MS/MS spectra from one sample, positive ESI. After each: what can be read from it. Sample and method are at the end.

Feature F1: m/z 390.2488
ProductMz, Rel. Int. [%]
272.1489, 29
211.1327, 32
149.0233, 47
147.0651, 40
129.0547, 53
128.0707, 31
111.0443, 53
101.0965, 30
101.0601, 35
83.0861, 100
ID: Best ion formula, uncertain: C19H36NO7+. This spectrum alone may not be enough to confirm it. Eluted at 4.1 min.
Peak formulas, by exact mass: 272.1489 C13H22NO5+; 211.1327 C12H19O3+; 149.0233 C8H5O3+; 147.0651 C6H11O4+; 129.0547 C6H9O3+; 128.0707 C6H10NO2+; 111.0443 C6H7O2+; 101.0965 C6H13O+; 101.0601 C5H9O2+; 83.0861 C6H11+

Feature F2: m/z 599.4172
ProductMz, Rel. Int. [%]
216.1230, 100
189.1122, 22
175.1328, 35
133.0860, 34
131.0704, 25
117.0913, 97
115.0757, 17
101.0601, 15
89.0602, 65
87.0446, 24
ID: By mass alone: 101.0601 C5H9O2+, 89.0602 C4H9O2+, 87.0446 C4H7O2+. Formula: undetermined. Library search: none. Eluted at 4.2 min.

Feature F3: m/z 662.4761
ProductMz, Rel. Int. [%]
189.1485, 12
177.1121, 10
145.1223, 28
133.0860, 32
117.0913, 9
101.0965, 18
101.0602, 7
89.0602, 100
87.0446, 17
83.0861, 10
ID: Candidate ion formulas, none certain: C35H69NO8P+ 0.63. Top candidate: [M+H]+ of C35H68NO8P. Under C35H69NO8P+: assigned ions: 189.1485 C10H21O3+, 145.1223 C8H17O2+, 117.0913 C6H13O2+, 101.0965 C6H13O+, 101.0602 C5H9O2+, 87.0446 C4H7O2+, 83.0861 C6H11+. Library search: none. Eluted at 4.1 min.

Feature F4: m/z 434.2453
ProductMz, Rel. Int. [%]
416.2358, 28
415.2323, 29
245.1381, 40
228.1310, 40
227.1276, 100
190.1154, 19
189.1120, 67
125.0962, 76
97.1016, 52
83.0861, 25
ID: Best ion formula, uncertain: C21H37O9+. Eluted at 4.1 min.

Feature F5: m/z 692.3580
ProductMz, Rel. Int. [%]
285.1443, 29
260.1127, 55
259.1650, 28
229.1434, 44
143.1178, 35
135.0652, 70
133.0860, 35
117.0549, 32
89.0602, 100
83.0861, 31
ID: By mass alone: 117.0549 C5H9O3+, 89.0602 C4H9O2+, 83.0861 C6H11+. Formula: undetermined. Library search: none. Eluted at 4.1 min.

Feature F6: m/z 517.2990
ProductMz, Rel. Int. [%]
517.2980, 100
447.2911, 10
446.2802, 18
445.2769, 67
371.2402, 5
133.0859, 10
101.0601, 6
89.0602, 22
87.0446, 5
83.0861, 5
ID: By mass alone: 89.0602 C4H9O2+, 87.0446 C4H7O2+, 83.0861 C6H11+. Formula: undetermined. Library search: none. Eluted at 4.1 min.

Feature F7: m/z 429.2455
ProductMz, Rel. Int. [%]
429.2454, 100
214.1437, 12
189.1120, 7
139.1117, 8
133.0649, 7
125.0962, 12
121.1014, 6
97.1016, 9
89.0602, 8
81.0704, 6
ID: By mass alone: 121.1014 C9H13+, 97.1016 C7H13+, 89.0602 C4H9O2+, 81.0704 C6H9+. Candidate ion formulas, none certain: C17H37N2O10+ 0.11. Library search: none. Eluted at 4.2 min.

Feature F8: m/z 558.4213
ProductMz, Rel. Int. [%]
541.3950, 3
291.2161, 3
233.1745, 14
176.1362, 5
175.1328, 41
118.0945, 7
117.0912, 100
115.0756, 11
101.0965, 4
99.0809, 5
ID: Tentatively PPG (9), CC(O)COC(C)COC(C)COC(C)COC(C)COC(C)COC(C)COC(C)COC(C)CO (C27H56O10, [M+NH4]+). Likely class: Organooxygen compounds. Eluted at 4.2 min.
Peak formulas, by exact mass: 233.1745 C12H25O4+; 175.1328 C9H19O3+; 117.0912 C6H13O2+; 115.0756 C6H11O2+; 101.0965 C6H13O+; 99.0809 C6H11O+
Ranked candidates for C27H56O10 [M+NH4]+: PPG (9), CC(O)COC(C)COC(C)COC(C)COC(C)COC(C)COC(C)COC(C)COC(C)CO: 0.67; something else: 0.33

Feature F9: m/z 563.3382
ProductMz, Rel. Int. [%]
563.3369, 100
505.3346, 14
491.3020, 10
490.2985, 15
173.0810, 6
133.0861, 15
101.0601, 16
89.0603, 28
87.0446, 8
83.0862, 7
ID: By mass alone: 101.0601 C5H9O2+, 89.0603 C4H9O2+, 87.0446 C4H7O2+, 83.0862 C6H11+. Formula: undetermined. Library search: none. Eluted at 4.1 min.

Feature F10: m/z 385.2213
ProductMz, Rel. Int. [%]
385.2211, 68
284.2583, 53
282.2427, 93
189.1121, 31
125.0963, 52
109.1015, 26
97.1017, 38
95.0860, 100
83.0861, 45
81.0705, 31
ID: Best ion formula, uncertain: C20H33O7+. This ion alone may not settle the call. Eluted at 4.0 min.
Peak formulas, by exact mass: 385.2211 precursor; 189.1121 C9H17O4+; 125.0963 C8H13O+; 109.1015 C8H13+; 97.1017 C7H13+; 95.0860 C7H11+; 83.0861 C6H11+; 81.0705 C6H9+

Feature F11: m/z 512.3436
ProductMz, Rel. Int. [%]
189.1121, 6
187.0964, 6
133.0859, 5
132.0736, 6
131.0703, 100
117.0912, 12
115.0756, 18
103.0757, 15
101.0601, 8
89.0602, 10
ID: Best ion formula, uncertain: C24H50NO10+. Eluted at 4.1 min.
Peak formulas, by exact mass: 189.1121 C9H17O4+; 187.0964 C9H15O4+; 131.0703 C6H11O3+; 117.0912 C6H13O2+; 115.0756 C6H11O2+; 103.0757 C5H11O2+; 101.0601 C5H9O2+; 89.0602 C4H9O2+

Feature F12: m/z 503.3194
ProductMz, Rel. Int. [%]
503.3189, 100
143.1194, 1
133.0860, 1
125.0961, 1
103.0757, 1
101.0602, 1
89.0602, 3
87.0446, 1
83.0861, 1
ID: Likely formula C24H48O9 ([M+Na]+, ion C24H48NaO9+). This ion alone may not settle the call. Eluted at 4.1 min.
Peak formulas, by exact mass: 503.3189 precursor; 125.0961 C8H13O+; 103.0757 C5H11O2+; 101.0602 C5H9O2+; 89.0602 C4H9O2+; 87.0446 C4H7O2+; 83.0861 C6H11+

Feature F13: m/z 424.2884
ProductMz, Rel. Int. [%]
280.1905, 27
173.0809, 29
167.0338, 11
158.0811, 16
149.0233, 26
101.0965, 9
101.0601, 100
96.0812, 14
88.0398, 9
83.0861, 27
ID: Best ion formula, uncertain: C20H42NO8+. Eluted at 4.2 min.
Peak formulas, by exact mass: 173.0809 C8H13O4+; 167.0338 C8H7O4+; 158.0811 C7H12NO3+; 149.0233 C8H5O3+; 101.0965 C6H13O+; 101.0601 C5H9O2+; 83.0861 C6H11+

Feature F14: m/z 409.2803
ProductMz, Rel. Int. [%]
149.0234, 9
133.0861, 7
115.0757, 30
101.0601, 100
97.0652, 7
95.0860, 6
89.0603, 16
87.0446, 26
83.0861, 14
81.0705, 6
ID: Candidate ion formulas, none certain: C20H41O8+ 0.64; C21H37N4O4+ 0.32. Top candidate: [M+H]+ of C20H40O8. Under C20H41O8+: fragment formulas: 149.0234 C8H5O3+, 115.0757 C6H11O2+, 101.0601 C5H9O2+, 97.0652 C6H9O+, 95.0860 C7H11+, 89.0603 C4H9O2+, 87.0446 C4H7O2+, 83.0861 C6H11+, 81.0705 C6H9+. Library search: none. Eluted at 4.1 min.

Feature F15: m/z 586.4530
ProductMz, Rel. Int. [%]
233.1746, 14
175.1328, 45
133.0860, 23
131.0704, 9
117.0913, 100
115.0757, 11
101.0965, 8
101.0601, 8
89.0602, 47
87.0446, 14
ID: Likely formula C29H60O10 ([M+NH4]+, ion C29H64NO10+). A better scan would help confirm this. Eluted at 4.2 min.
Peak formulas, by exact mass: 233.1746 C12H25O4+; 175.1328 C9H19O3+; 131.0704 C6H11O3+; 117.0913 C6H13O2+; 115.0757 C6H11O2+; 101.0965 C6H13O+; 101.0601 C5H9O2+; 89.0602 C4H9O2+; 87.0446 C4H7O2+
Ranked candidates for C29H60O10 [M+NH4]+: CCOCC(C)OCC(C)OCC(C)OCC(C)OCC(C)OCC(C)OCC(C)OCC(C)OCC(C)O: 0.28; CCOC(C)COC(C)COC(C)COC(C)COC(C)COC(C)COC(C)COC(C)COC(C)CO: 0.22; something else: 0.50

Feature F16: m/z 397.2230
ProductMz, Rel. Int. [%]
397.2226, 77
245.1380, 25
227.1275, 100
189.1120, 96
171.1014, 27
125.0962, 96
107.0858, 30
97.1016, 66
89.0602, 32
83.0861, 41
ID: Candidate ion formulas, none certain: C21H33O7+ 0.57. Top candidate: [M+H]+ of C21H32O7. Under C21H33O7+: main product ions: 245.1380 C12H21O5+, 227.1275 C12H19O4+, 189.1120 C9H17O4+, 171.1014 C9H15O3+, 125.0962 C8H13O+, 107.0858 C8H11+, 97.1016 C7H13+, 89.0602 C4H9O2+, 83.0861 C6H11+. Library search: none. Eluted at 4.1 min.

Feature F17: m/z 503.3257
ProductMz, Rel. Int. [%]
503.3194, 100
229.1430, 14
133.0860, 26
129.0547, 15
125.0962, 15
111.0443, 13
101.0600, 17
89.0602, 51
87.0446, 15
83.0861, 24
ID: By mass alone: 89.0602 C4H9O2+, 87.0446 C4H7O2+, 83.0861 C6H11+. Formula: undetermined. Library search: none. Eluted at 4.1 min.

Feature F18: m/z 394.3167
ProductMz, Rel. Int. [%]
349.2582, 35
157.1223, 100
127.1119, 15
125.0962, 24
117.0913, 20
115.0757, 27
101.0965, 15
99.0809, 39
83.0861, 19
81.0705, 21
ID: Candidate ion formulas, none certain: C20H44NO6+ 0.72. Under C20H44NO6+: assigned ions: 349.2582 C18H37O6+, 157.1223 C9H17O2+, 127.1119 C8H15O+, 125.0962 C8H13O+, 117.0913 C6H13O2+, 115.0757 C6H11O2+, 101.0965 C6H13O+, 99.0809 C6H11O+, 83.0861 C6H11+, 81.0705 C6H9+. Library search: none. Eluted at 4.2 min.

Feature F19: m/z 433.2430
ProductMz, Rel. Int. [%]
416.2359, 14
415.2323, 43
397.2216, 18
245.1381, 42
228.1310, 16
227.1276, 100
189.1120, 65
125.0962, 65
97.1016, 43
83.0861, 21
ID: Reads as magnesium adduct ion (MgC18H39N3O5S+). Eluted at 4.1 min.

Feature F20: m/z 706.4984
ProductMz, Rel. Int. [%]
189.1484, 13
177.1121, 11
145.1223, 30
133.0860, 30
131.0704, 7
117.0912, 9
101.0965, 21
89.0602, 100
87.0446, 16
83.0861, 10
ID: By mass alone: 101.0965 C6H13O+, 89.0602 C4H9O2+, 87.0446 C4H7O2+, 83.0861 C6H11+. Formula: undetermined. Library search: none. Eluted at 4.1 min.

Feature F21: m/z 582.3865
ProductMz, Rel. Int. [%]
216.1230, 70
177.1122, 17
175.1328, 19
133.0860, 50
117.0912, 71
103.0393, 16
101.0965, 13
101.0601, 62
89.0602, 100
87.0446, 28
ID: By mass alone: 103.0393 C4H7O3+, 101.0965 C6H13O+, 101.0601 C5H9O2+, 89.0602 C4H9O2+, 87.0446 C4H7O2+. Candidate ion formulas, none certain: C28H56NO11+ 0.20. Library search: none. Eluted at 4.1 min.

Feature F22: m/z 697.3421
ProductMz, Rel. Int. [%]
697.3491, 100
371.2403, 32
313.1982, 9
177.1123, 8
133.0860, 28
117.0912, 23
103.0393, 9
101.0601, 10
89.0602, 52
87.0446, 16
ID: By mass alone: 103.0393 C4H7O3+, 101.0601 C5H9O2+, 89.0602 C4H9O2+, 87.0446 C4H7O2+. Formula: undetermined. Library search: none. Eluted at 4.2 min.

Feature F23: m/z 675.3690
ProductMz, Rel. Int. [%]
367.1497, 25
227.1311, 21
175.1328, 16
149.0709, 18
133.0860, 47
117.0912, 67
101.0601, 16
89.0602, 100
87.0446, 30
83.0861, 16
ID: By mass alone: 89.0602 C4H9O2+, 87.0446 C4H7O2+, 83.0861 C6H11+. Candidate ion formulas, none certain: C32H55N2O13+ 0.08. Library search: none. Eluted at 4.2 min.

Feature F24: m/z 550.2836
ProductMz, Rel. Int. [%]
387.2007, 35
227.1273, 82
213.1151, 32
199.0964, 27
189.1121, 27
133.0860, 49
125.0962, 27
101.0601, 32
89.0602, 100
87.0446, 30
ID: By mass alone: 101.0601 C5H9O2+, 89.0602 C4H9O2+, 87.0446 C4H7O2+. Candidate ion formulas, none certain: C25H44NO12+ 0.41; C29H44NO7S+ 0.14. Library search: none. Eluted at 4.1 min.

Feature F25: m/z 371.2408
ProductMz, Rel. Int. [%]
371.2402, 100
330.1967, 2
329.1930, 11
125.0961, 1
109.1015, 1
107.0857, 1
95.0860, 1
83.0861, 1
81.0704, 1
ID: By mass alone: 109.1015 C8H13+, 95.0860 C7H11+, 83.0861 C6H11+, 81.0704 C6H9+. Candidate ion formulas, none certain: C18H36NaO6+ 0.08. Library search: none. Eluted at 4.2 min.

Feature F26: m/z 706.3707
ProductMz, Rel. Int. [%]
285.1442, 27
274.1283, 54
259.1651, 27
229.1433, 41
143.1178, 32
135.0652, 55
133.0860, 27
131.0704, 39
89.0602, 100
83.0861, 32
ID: By mass alone: 89.0602 C4H9O2+, 83.0861 C6H11+. Formula: undetermined. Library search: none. Eluted at 4.2 min.

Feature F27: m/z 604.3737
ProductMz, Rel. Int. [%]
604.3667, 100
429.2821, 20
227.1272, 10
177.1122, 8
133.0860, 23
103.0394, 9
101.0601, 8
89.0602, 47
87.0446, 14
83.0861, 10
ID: By mass alone: 103.0394 C4H7O3+, 101.0601 C5H9O2+, 89.0602 C4H9O2+, 87.0446 C4H7O2+, 83.0861 C6H11+. Formula: undetermined. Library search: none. Eluted at 4.1 min.

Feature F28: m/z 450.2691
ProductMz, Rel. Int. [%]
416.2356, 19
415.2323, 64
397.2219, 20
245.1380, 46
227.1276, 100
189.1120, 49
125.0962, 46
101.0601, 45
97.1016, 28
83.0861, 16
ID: Best ion formula, uncertain: C21H40NO9+. Eluted at 4.1 min.
Peak formulas, by exact mass: 415.2323 C21H35O8+ loss of H2O + NH3; 397.2219 C21H33O7+ loss of 2 H2O + NH3; 245.1380 C12H21O5+; 227.1276 C12H19O4+; 189.1120 C9H17O4+; 125.0962 C8H13O+; 101.0601 C5H9O2+; 97.1016 C7H13+; 83.0861 C6H11+

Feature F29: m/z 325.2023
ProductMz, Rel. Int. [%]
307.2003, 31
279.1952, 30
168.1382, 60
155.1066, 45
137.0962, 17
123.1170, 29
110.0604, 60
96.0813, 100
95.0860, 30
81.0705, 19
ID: Ion formula C18H29O5+; adduct and structure open. A better scan would help confirm this. Eluted at 4.2 min.
Peak formulas, by exact mass: 279.1952 C17H27O3+ loss of CH2O2; 155.1066 C9H15O2+; 137.0962 C9H13O+; 123.1170 C9H15+; 95.0860 C7H11+; 81.0705 C6H9+

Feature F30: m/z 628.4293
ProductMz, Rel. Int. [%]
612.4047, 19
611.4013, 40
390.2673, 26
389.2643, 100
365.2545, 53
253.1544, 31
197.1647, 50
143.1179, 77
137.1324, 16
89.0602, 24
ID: By mass alone: 137.1324 C10H17+, 89.0602 C4H9O2+. Candidate ion formulas, none certain: C36H58N3O6+ 0.22. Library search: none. Eluted at 4.2 min.

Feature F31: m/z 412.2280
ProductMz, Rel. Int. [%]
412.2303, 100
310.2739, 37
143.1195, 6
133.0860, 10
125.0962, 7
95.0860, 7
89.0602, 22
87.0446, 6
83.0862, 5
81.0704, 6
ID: By mass alone: 95.0860 C7H11+, 89.0602 C4H9O2+, 87.0446 C4H7O2+, 83.0862 C6H11+, 81.0704 C6H9+. Formula: undetermined. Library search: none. Eluted at 4.1 min.

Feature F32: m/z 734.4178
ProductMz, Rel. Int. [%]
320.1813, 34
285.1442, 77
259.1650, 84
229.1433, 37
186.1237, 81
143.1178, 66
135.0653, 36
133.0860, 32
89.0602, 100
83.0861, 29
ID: By mass alone: 89.0602 C4H9O2+, 83.0861 C6H11+. Formula: undetermined. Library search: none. Eluted at 4.0 min.

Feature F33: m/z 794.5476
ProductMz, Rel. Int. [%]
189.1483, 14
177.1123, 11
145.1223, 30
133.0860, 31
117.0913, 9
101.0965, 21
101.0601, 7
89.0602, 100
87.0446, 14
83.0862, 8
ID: By mass alone: 101.0965 C6H13O+, 101.0601 C5H9O2+, 89.0602 C4H9O2+, 87.0446 C4H7O2+, 83.0862 C6H11+. Formula: undetermined. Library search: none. Eluted at 4.1 min.

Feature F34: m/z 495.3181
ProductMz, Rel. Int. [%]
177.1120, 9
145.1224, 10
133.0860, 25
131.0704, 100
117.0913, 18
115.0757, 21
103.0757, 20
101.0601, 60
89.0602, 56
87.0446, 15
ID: By mass alone: 103.0757 C5H11O2+, 101.0601 C5H9O2+, 89.0602 C4H9O2+, 87.0446 C4H7O2+. Candidate ion formulas, none certain: C23H48N2O7P+ 0.12. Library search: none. Eluted at 4.1 min.

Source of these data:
Listed for the study as a whole: Homo sapiens, environmental samples
Instrument: Orbitrap (Q-Exactive)
Study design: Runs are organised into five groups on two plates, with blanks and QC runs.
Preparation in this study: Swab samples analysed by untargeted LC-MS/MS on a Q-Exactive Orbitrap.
Material: swab
